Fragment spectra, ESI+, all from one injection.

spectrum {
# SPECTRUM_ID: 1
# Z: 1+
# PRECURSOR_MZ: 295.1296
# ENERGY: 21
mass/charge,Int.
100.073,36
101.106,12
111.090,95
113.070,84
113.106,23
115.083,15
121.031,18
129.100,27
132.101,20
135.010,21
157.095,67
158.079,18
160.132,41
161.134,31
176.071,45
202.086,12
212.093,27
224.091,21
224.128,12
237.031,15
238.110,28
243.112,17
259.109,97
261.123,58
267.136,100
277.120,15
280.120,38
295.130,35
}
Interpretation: Neutral losses: H2O to 277.120, 2 H2O to 259.109. Low-mass fragments fit 160.132 C8H18NO2+, 132.101 C6H14NO2+, 113.106 C6H13N2+, 113.070 C5H9N2O+, 111.090 C6H11N2+, 101.106 C5H13N2+. Elutes at 12.4 min.

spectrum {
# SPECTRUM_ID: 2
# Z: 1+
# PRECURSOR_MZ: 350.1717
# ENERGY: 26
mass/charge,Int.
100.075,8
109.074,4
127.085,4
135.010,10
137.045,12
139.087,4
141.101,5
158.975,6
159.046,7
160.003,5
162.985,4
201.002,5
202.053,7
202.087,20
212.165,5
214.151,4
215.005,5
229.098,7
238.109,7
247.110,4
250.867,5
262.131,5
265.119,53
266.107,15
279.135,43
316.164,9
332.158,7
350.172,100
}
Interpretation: Low-mass fragments fit 141.101 C7H13N2O+, 137.045 C5H5N4O+, 127.085 C6H11N2O+, 100.075 C5H10NO+. Elutes at 12.5 min.

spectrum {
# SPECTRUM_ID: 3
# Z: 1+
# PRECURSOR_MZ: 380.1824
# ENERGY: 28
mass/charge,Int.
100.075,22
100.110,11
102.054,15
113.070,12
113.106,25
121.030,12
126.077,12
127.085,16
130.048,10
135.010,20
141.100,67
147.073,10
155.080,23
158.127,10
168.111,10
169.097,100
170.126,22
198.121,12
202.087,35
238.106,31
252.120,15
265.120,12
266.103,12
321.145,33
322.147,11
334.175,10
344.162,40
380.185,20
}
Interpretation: Neutral losses: 2 H2O to 344.162. Low-mass fragments fit 155.080 C7H11N2O2+, 130.048 C5H8NO3+, 113.106 C6H13N2+, 113.070 C5H9N2O+, 102.054 C4H8NO2+, 100.075 C5H10NO+. Elutes at 12.4 min.

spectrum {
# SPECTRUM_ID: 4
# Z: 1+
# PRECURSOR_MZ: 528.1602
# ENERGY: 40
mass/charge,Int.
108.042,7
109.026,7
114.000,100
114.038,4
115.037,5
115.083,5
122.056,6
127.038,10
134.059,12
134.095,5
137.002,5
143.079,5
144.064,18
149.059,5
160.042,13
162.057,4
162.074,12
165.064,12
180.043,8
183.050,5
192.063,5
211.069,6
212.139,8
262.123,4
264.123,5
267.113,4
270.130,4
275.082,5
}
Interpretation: Low-mass fragments fit 144.064 C6H10NO3+, 134.095 C9H12N+, 127.038 C6H7O3+. Elutes at 12.5 min.

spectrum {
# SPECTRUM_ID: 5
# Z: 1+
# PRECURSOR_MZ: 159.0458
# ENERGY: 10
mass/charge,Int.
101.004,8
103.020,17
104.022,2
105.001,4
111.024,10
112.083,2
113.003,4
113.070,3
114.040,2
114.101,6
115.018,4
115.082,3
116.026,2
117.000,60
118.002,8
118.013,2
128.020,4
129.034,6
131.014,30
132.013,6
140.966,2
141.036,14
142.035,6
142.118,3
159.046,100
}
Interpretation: Neutral losses: H2O to 141.036, C2H4 to 131.014, C3H6 to 117.000. Tentative formulas, best first: C7H11O2S+ (43% of fragment height). Assuming C7H11O2S+: peaks explained: 141.036 C7H9OS+, 131.014 C5H7O2S+, 117.000 C4H5O2S+, 103.020 C4H7OS+, 101.004 C4H5OS+. Elutes at 12.3 min.

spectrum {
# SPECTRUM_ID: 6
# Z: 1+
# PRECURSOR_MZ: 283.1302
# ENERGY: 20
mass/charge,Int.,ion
100.075,29,C5H10NO+
101.069,47,C4H9N2O+
102.054,44,C4H8NO2+
117.097,15,
118.087,9,
121.030,52,C4H9O2S+
127.085,39,C6H11N2O+
128.068,10,
134.025,23,C4H8NO2S+
135.009,67,C4H7O3S+
145.095,40,C6H13N2O2+
146.077,33,
147.046,10,C6H11O2S+
151.122,9,C9H15N2+
155.080,9,C7H11N2O2+
158.061,32,C7H12NOS+
159.048,11,
176.072,43,C7H14NO2S+
177.069,10,
202.088,21,C9H16NO2S+
212.093,31,C7H18NO4S+
229.098,97,C10H17N2O2S+
238.106,23,
247.109,100,C10H19N2O3S+
255.137,21,
265.117,59,
266.104,77,C10H20NO5S+
283.128,33,C10H23N2O5S+ precursor
}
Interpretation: C10H23N2O5S+; most likely C10H22N2O5S as [M+H]+. No structure assigned. Elutes at 12.6 min.

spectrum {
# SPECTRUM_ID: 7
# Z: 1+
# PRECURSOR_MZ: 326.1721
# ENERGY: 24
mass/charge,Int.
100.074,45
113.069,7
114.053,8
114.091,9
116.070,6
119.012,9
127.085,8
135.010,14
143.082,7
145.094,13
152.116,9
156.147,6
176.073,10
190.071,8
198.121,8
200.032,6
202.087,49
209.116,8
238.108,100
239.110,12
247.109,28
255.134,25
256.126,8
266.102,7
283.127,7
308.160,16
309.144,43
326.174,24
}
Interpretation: Neutral losses: H2O to 308.160. Low-mass fragments fit 113.069 C5H9N2O+. Elutes at 12.4 min.

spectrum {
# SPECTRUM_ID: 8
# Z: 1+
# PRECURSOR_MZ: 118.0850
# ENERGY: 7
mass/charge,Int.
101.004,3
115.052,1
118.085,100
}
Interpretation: Composition C5H12NO2+; not identified further. This scan alone may not settle the call. Elutes at 12.4 min.

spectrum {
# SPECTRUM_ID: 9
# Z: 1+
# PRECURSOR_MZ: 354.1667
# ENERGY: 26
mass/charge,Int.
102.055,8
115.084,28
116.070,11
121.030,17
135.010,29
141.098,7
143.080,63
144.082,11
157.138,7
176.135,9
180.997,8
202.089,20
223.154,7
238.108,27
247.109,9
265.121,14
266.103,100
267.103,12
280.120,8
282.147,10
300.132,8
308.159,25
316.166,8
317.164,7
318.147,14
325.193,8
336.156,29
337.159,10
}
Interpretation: Neutral losses: H2O to 336.156, 2 H2O to 318.147. Low-mass fragments fit 143.080 C6H11N2O2+. Elutes at 12.5 min.

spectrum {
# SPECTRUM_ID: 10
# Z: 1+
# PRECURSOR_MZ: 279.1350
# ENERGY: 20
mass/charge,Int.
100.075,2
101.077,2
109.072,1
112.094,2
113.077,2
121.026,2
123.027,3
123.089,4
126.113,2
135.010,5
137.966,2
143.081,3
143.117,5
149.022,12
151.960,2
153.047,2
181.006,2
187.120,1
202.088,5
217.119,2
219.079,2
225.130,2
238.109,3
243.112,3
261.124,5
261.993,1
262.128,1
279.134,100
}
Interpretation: Neutral losses: H2O to 261.124. Tentative formulas, best first: C11H23N2O4S+ (53% of fragment height). The first would be C11H22N2O4S as [M+H]+. Assuming C11H23N2O4S+: main product ions: 261.124 C11H21N2O3S+, 238.109 C9H20NO4S+, 219.079 C8H15N2O3S+, 202.088 C9H16NO2S+, 153.047 C7H9N2S+, 149.022 C8H5O3+, 143.117 C7H15N2O+, 143.081 C6H11N2O2+, 135.010 C4H7O3S+, 100.075 C5H10NO+. Elutes at 12.4 min.

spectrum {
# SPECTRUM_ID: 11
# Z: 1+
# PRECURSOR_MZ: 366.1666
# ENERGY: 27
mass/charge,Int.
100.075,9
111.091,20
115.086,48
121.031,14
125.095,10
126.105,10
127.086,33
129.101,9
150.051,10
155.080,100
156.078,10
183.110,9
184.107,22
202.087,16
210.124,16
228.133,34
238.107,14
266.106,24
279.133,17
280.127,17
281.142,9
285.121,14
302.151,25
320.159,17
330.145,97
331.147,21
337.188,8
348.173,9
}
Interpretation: Neutral losses: 2 H2O to 330.145, CH2O2 + H2O to 302.151. Low-mass fragments fit 155.080 C7H11N2O2+, 127.086 C6H11N2O+, 125.095 C8H13O+, 115.086 C5H11N2O+, 111.091 C6H11N2+, 100.075 C5H10NO+. Tentative formulas, best first: C14H28N3O6S+ (72% of fragment height). Elutes at 12.4 min.

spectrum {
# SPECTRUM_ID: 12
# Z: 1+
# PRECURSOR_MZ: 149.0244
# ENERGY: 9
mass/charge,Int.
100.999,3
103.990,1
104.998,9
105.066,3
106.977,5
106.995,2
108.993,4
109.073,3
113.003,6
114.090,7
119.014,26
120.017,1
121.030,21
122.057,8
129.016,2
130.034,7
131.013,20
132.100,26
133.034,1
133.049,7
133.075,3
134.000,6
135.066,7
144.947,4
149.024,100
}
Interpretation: Neutral losses: H2O to 131.013, CO to 121.030, CH2O to 119.014, 2 H2O to 113.003. Elutes at 12.4 min.

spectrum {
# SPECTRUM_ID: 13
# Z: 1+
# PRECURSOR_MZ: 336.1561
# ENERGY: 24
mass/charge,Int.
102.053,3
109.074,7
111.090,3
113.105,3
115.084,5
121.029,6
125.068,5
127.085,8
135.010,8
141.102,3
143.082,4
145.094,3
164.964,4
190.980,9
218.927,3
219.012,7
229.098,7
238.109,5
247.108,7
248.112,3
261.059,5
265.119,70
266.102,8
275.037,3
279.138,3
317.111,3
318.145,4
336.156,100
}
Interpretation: Tentative formulas, best first: C13H26N3O5S+ (44% of fragment height). Elutes at 12.4 min.

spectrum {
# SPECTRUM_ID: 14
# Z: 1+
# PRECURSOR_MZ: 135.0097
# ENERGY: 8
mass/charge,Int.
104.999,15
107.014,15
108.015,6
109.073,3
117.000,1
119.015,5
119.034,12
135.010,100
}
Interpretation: Neutral losses: CO to 107.014, CH2O to 104.999. Elutes at 12.4 min.

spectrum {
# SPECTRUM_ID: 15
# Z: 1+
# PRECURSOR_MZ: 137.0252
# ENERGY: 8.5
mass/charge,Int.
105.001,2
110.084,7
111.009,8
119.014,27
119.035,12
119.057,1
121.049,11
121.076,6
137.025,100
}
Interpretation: Best ion formula, uncertain: C4H9O3S+. This scan alone may not settle the call. Elutes at 12.5 min.

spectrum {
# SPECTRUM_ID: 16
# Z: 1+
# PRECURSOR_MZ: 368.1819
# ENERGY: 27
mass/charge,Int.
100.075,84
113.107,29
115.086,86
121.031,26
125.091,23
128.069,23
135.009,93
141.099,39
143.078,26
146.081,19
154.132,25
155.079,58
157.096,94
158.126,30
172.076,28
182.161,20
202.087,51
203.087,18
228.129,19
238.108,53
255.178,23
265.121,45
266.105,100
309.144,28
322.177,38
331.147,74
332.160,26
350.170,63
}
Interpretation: Neutral losses: H2O to 350.170, 2 H2O to 332.160, CH2O2 to 322.177. Low-mass fragments fit 157.096 C7H13N2O2+, 115.086 C5H11N2O+, 113.107 C6H13N2+, 100.075 C5H10NO+. Elutes at 12.5 min.

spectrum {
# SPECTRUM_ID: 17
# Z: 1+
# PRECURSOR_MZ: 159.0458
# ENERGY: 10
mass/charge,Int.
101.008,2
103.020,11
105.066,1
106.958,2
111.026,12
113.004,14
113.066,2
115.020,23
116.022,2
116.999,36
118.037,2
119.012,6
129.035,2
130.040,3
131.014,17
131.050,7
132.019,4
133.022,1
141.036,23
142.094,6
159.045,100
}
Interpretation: Neutral losses: H2O to 141.036, C2H4 to 131.014, C3H6 to 116.999, C2H6O to 113.004. Elutes at 12.6 min.

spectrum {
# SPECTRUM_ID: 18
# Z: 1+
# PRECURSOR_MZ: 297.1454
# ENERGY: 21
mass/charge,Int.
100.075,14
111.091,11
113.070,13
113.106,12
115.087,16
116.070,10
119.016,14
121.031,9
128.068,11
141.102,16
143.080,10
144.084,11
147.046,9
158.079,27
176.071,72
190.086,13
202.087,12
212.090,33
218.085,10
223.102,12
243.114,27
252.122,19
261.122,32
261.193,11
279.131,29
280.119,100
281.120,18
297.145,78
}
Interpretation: Neutral losses: NH3 to 280.119, 3 H2O to 243.114. Low-mass fragments fit 113.106 C6H13N2+, 113.070 C5H9N2O+, 111.091 C6H11N2+, 100.075 C5H10NO+. Elutes at 12.3 min.

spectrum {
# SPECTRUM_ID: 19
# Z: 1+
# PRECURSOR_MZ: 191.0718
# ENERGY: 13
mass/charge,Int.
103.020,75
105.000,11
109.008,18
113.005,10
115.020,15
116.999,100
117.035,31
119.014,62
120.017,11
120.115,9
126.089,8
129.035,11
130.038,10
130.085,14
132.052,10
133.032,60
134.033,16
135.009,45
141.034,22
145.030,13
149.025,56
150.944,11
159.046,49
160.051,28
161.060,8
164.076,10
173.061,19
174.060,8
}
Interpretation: Neutral losses: H2O to 173.061, CH4O to 159.046, C3H6 to 149.025, C4H8 to 135.009. Low-mass fragments fit 130.085 C6H12NO2+. Elutes at 12.6 min.

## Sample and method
Organism: Homo sapiens
Mass spectrometer: Agilent 6550 QTOF
Material: follicular fluid
Method: HILIC positive mode
This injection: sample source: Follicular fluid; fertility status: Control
Dataset: Dysregulated Follicular Fluid Metabolism in Women with Unexplained Infertility
